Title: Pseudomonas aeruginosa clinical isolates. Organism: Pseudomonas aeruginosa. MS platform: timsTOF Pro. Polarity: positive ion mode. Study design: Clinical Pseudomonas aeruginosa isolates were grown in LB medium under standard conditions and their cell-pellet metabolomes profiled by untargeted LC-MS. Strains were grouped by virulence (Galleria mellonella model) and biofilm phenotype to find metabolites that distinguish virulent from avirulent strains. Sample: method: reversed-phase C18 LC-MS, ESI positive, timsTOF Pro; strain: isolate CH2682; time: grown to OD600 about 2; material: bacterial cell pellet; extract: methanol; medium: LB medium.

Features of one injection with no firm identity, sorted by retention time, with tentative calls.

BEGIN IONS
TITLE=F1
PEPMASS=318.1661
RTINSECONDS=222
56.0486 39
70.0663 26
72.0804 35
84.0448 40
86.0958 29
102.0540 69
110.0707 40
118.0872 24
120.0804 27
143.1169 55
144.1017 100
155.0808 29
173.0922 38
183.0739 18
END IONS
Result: The ion is C13H24N3O6+. This scan alone may not settle the call. Confidence 0.95.
Candidates for C13H23N3O6 [M+H]+, with the chance of each: Val-Ala-Glu, CC(NC(=O)C(N)C(C)C)C(=O)NC(CCC(=O)O)C(=O)O 9%; Ala-Val-Glu, CC(N)C(=O)NC(C(=O)NC(CCC(=O)O)C(=O)O)C(C)C 9%; Ala-Glu-Val, CC(N)C(=O)NC(CCC(=O)O)C(=O)NC(C(=O)O)C(C)C 7%; Gly-Leu-Glu, CC(C)CC(NC(=O)CN)C(=O)NC(CCC(=O)O)C(=O)O 5%; Val-Glu-Ala, CC(NC(=O)C(CCC(=O)O)NC(=O)C(N)C(C)C)C(=O)O 5%; other 65%
Peak assignments: 56.0486 C3H6N+; 72.0804 C4H10N+; 84.0448 C4H6NO+; 86.0958 C5H12N+; 110.0707 C5H8N3+; 118.0872 C5H12NO2+; 120.0804 C8H10N+ loss of C5H14N2O6; 144.1017 C7H14NO2+ loss of C6H10N2O4; 155.0808 C7H11N2O2+ loss of C6H13NO4; 173.0922 C7H13N2O3+ loss of C6H11NO3

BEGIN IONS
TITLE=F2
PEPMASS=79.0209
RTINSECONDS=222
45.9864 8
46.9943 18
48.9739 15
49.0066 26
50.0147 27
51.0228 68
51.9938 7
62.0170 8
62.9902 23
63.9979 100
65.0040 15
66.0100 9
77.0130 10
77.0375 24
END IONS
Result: Ion formula probably C2H7OS+. This scan alone may not settle the call.

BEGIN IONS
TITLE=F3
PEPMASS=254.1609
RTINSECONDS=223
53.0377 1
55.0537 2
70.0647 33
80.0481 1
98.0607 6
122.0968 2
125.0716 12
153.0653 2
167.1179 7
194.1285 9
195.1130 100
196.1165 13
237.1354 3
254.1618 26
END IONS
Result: [M+H]+ of C11H19N5O2; a weak lead is Verpacamide A, NC(N)=NCCCC1NC(=O)C2CCCN2C1=O or something close to it. Confidence 0.52.
Candidates for C11H19N5O2 [M+H]+, with the chance of each: Verpacamide A, NC(N)=NCCCC1NC(=O)C2CCCN2C1=O 52%; other 48%
Peak assignments: 70.0647 C4H8N+ loss of C7H12N4O2; 98.0607 C5H8NO+ loss of C6H12N4O; 125.0716 C6H9N2O+ loss of C5H11N3O; 167.1179 C9H15N2O+ loss of C2H5N3O; 194.1285 C10H16N3O+ loss of CH4N2O; 195.1130 C10H15N2O2+ loss of CH5N3; 254.1618 precursor

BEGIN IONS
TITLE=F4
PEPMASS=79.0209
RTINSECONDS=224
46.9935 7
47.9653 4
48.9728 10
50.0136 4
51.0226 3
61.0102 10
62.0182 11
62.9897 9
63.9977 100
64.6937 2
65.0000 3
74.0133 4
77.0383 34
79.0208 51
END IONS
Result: Ion formula probably C2H7OS+. The call may need more than this one scan. Confidence 0.62.
Candidates for C2H6OS [M+H]+, with the chance of each: Dimethyl sulfoxide, C[S+](C)[O-] 10%; other 90%
Peak assignments: 61.0102 C2H5S+ loss of H2O; 62.9897 CH3OS+ loss of CH4; 79.0208 precursor

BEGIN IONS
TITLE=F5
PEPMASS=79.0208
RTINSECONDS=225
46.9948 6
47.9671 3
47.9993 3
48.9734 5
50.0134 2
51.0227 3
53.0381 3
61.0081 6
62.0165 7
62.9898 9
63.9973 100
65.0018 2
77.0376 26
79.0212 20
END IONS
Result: Tentatively Dimethyl sulfoxide, C[S+](C)[O-] (C2H6OS, [M+H]+). The call may need more than this one scan. Confidence 0.59.
Candidates for C2H6OS [M+H]+, with the chance of each: Dimethyl sulfoxide, C[S+](C)[O-] 59%; other 41%
Peak assignments: 46.9948 CH3S+ loss of CH4O; 48.9734 HOS+ loss of C2H6; 62.9898 CH3OS+ loss of CH4; 79.0212 precursor

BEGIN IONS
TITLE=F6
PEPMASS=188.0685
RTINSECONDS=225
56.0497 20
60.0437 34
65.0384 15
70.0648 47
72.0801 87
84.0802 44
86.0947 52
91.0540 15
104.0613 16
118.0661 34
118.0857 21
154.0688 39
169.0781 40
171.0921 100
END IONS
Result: Ion formula probably C9H11NNaO2+. This scan alone may not settle the call.

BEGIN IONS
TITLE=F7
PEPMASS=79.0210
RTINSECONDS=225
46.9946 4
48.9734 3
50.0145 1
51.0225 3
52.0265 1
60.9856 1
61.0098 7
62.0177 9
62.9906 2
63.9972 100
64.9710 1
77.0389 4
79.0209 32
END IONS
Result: Ion formula probably C2H7OS+. The call may need more than this one scan. Confidence 0.65.
Candidates for C2H6OS [M+H]+, with the chance of each: Dimethyl sulfoxide, C[S+](C)[O-] 10%; 2-Mercaptoethanol, OCCS 4%; other 86%
Peak assignments: 46.9946 CH3S+ loss of CH4O; 61.0098 C2H5S+ loss of H2O; 79.0209 precursor

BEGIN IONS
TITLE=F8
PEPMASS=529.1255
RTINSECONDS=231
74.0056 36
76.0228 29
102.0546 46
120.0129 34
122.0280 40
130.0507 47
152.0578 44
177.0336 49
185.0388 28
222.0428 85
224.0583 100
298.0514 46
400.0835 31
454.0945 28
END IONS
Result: Neutral losses: C2H5NO2 to 454.0945, C5H7NO3 to 400.0835. Fragments with one fitting formula: 102.0546 C4H8NO2+.
